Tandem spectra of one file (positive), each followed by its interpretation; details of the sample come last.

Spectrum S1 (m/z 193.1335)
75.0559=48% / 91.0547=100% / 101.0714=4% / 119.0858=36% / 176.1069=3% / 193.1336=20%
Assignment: [M+H]+ of C11H16N2O; best candidate, uncertain: 1-methyl-1-(1-phenylpropan-2-yl)urea, CC(Cc1ccccc1)N(C)C(N)=O. Estimated probability 0.64. It comes off at 5.9 min.
Peaks:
- 193.1336 = C11H17N2O+ precursor
- 119.0858 = C9H11+ (C2H6N2O lost)
- 91.0547 = C7H7+
- 75.0559 = C2H7N2O+
Structure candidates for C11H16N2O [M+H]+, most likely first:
- 1-methyl-1-(1-phenylpropan-2-yl)urea, CC(Cc1ccccc1)N(C)C(N)=O, p=0.64
- not listed, p=0.36

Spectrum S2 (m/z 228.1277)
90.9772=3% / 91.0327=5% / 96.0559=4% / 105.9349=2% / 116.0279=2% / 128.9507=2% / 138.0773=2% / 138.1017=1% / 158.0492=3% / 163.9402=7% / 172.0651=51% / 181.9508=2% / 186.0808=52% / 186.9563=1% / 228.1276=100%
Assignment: The ion is C9H18N5S+. Estimated probability 1.00. It comes off at 6.5 min.
Peaks:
- 228.1276 = C9H18N5S+ precursor
- 186.0808 = C6H12N5S+ (C3H6 lost)
- 172.0651 = C5H10N5S+ (C4H8 lost)
- 96.0559 = C4H6N3+
- 91.0327 = C2H7N2S+

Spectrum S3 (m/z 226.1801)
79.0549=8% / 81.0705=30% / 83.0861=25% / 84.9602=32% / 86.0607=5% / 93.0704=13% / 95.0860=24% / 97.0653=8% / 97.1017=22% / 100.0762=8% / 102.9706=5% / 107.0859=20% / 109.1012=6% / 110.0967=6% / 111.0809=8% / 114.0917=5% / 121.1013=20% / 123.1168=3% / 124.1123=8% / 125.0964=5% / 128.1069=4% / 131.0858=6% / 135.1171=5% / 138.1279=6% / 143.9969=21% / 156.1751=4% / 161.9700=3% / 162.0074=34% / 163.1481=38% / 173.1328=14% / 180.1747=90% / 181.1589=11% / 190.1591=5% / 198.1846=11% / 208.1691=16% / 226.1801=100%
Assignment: Tentative composition C13H24NO2+. Estimated probability 0.80. It comes off at 7.4 min.
Peaks:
- 226.1801 = C13H24NO2+ precursor
- 190.1591 = C13H20N+ (2 H2O lost)
- 181.1589 = C12H21O+ (CH3NO lost)
- 180.1747 = C12H22N+ (CH2O2 lost)
- 173.1328 = C13H17+ (2 H2O + NH3 lost)
- 163.1481 = C12H19+ (CH5NO2 lost)
- 138.1279 = C9H16N+ (C4H8O2 lost)
- 135.1171 = C10H15+ (C3H9NO2 lost)
- 131.0858 = C10H11+ (C3H13NO2 lost)
- 128.1069 = C7H14NO+ (C6H10O lost)
- 125.0964 = C8H13O+
- 124.1123 = C8H14N+
- 121.1013 = C9H13+
- 114.0917 = C6H12NO+
- 111.0809 = C7H11O+
- 110.0967 = C7H12N+
- 109.1012 = C8H13+
- 107.0859 = C8H11+
- 100.0762 = C5H10NO+
- 97.1017 = C7H13+
- 97.0653 = C6H9O+
- 95.0860 = C7H11+
- 93.0704 = C7H9+
- 86.0607 = C4H8NO+
- 83.0861 = C6H11+
- 81.0705 = C6H9+
- 79.0549 = C6H7+

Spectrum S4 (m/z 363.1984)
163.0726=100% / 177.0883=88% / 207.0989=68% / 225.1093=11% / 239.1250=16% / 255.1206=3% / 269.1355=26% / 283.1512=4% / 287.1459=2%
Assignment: Tentatively COCN(CO)c1nc(N(CO)COC)nc(N(COC)COC)n1 or a related isomer (C13H26N6O6, [M+H]+). Class: Organonitrogen compounds. Estimated probability 0.52. It comes off at 5.8 min.
Peaks:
- 269.1355 = C10H17N6O3+ (C3H10O3 lost)
- 239.1250 = C8H19N2O6+
- 225.1093 = C7H17N2O6+
- 207.0989 = C7H15N2O5+
Structure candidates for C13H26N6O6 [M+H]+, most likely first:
- COCN(CO)c1nc(N(CO)COC)nc(N(COC)COC)n1, p=0.28
- COCN(COC)c1nc(N(CO)CO)nc(N(COC)COC)n1, p=0.23
- not listed, p=0.49

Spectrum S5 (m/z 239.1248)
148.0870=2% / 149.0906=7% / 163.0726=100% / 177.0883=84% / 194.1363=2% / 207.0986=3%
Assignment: Tentative composition C11H20NaO4+. Another ion of the same compound would help confirm this. Estimated probability 0.60. It comes off at 5.9 min.
Peaks:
- 177.0883 = C9H14NaO2+ (C2H6O2 lost)
- 163.0726 = C8H12NaO2+ (C3H8O2 lost)

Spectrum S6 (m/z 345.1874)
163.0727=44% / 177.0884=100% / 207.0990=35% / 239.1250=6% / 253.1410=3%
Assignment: Not annotated. It comes off at 6.9 min.

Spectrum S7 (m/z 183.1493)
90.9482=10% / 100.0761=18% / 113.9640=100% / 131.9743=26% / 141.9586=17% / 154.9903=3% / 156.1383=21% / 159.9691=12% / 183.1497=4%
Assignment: The ion is C10H19N2O+. This scan alone may not settle the call. Some main peaks are unassigned, so the spectrum may be mixed. It comes off at 5.8 min.

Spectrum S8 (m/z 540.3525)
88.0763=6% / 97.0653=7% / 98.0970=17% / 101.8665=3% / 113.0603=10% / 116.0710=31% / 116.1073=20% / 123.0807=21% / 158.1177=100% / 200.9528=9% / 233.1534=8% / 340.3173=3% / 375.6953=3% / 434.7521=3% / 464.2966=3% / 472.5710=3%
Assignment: Ion C29H50NO8+, likely [M+H]+ of C29H49NO8; structure open. Estimated probability 0.86. It comes off at 7.3 min.
Peaks:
- 233.1534 = C15H21O2+
- 158.1177 = C8H16NO2+
- 123.0807 = C8H11O+
- 116.1073 = C6H14NO+
- 116.0710 = C5H10NO2+
- 113.0603 = C6H9O2+
- 98.0970 = C6H12N+
- 97.0653 = C6H9O+
- 88.0763 = C4H10NO+
Structure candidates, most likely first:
- Erythralosamine, CCC1OC(=O)C(C)C(O)C(C)C(OC2OC(C)CC(N(C)C)C2O)C2(C)CC(C)C3(OC1(C)C=C3C)O2 as [M+H]+, p=0.14
- CCC1OC(=O)C(C)C(=O)C(C)C(OC2OC(C)CC(N(C)C)C2O)C(C)CC(C)C(=O)C(C)=CC1(C)O as [M+H]+, p=0.12
- CCC(O)C(C)(O)C1OC(=O)C(C)C(O)C(C)C(OC2OC(C)CC(N(C)C)C2O)C2(C)CC(C)=C(O2)C1C as [M+H-H2O]+, p=0.07
- not listed, p=0.67

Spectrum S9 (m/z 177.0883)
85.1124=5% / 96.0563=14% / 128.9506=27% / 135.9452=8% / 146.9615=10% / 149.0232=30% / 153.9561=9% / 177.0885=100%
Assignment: Tentative composition C9H14NaO2+. Another ion of the same compound would help confirm this. It comes off at 5.9 min.

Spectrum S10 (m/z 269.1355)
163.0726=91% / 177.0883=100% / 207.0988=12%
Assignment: Tentative composition C12H22NaO5+. Another ion of the same compound would help confirm this. Estimated probability 0.56. It comes off at 5.8 min.
Peaks:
- 207.0988 = C10H16NaO3+ (C2H6O2 lost)
- 177.0883 = C9H14NaO2+ (C3H8O3 lost)
- 163.0726 = C8H12NaO2+

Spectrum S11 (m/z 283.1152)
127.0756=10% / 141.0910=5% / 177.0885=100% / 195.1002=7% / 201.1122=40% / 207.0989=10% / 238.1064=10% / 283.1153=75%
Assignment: Tentative composition C12H20NaO6+. Another ion of the same compound would help confirm this. Estimated probability 0.82. It comes off at 6.9 min.
Peaks:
- 283.1153 = C12H20NaO6+ precursor
- 207.0989 = C10H16NaO3+ (C2H4O3 lost)
- 201.1122 = C10H17O4+ (C2H3NaO2 lost)
- 195.1002 = C9H16NaO3+ (C3H4O3 lost)
- 177.0885 = C9H14NaO2+
- 141.0910 = C8H13O2+
- 127.0756 = C7H11O2+

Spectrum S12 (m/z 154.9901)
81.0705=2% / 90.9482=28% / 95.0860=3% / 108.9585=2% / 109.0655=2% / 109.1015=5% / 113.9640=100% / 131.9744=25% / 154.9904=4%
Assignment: Likely iron adduct ion: FeC4H7N2O+. Estimated probability 0.92. It comes off at 7.5 min.

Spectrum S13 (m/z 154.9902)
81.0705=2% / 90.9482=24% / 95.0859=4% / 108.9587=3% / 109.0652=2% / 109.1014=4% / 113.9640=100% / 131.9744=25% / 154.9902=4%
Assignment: Likely iron adduct ion: FeC4H7N2O+. Estimated probability 0.92. It comes off at 6.5 min.

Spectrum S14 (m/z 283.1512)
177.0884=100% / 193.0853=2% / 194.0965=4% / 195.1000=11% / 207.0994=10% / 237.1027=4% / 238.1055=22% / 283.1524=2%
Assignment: No annotation. It comes off at 7.2 min.

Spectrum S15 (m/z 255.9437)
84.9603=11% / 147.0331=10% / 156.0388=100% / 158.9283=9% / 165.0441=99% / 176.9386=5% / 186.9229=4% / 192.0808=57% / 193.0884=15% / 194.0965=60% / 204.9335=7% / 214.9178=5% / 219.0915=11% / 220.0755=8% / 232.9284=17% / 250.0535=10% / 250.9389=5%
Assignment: Reads as inorganic or metal-containing ion. This scan alone may not settle the call. Estimated probability 0.78. It comes off at 6.9 min.

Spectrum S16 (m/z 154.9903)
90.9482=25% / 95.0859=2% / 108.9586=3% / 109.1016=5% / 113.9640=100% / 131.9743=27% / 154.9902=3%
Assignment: Likely iron adduct ion: FeC4H7N2O+. Estimated probability 0.92. It comes off at 6.0 min.

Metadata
Instrument: Q Exactive
Preparation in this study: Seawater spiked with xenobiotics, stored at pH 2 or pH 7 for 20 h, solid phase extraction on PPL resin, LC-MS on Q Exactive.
Run details: run type: standard; material: 25 xenobiotic standards
Dataset: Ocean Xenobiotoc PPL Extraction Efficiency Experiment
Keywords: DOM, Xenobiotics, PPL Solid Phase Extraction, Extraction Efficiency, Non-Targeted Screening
